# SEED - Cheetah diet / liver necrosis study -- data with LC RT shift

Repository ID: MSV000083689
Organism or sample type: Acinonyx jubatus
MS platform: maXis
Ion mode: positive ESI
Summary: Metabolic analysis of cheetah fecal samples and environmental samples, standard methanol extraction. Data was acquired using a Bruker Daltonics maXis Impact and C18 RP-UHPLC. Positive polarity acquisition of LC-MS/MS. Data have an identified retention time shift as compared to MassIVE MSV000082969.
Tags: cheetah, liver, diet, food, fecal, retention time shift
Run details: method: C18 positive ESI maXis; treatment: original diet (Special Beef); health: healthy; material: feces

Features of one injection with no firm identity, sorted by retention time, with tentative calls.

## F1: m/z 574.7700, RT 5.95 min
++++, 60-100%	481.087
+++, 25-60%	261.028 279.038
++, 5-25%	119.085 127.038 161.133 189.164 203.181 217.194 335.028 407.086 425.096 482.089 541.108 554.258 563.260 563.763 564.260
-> By mass alone: 161.133 C12H17+, 119.085 C9H11+.

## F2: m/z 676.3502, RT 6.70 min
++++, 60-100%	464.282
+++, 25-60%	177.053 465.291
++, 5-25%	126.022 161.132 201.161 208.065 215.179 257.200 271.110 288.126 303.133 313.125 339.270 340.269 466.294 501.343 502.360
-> Tentatively COc1cc(C=CC(=O)OC2CCC3(C)C(C2)CC(O)C2C3CCC3(C)C(C(C)CCC(=O)NCCS(=O)(=O)O)CCC23)ccc1O or a related isomer (C36H53NO9S, [M+H]+).
Chance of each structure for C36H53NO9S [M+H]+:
- COc1cc(C=CC(=O)OC2CCC3(C)C(C2)CC(O)C2C3CCC3(C)C(C(C)CCC(=O)NCCS(=O)(=O)O)CCC23)ccc1O: 0.40
- other: 0.60
Annotated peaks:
- 126.022 = C2H8NO3S+
- 161.132 = C12H17+
- 208.065 = C7H14NO4S+
- 215.179 = C16H23+
- 288.126 = C13H22NO4S+
- 313.125 = C19H21O2S+
- 464.282 = C26H42NO4S+
- 465.291 = C26H43NO4S+•
- 501.343 = C27H49O8+

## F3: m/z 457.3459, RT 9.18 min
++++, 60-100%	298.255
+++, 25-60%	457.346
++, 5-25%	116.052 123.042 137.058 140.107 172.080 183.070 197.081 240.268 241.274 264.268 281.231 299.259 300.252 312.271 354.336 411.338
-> Likely formula C25H48N2O3S ([M+H]+, ion C25H49N2O3S+).
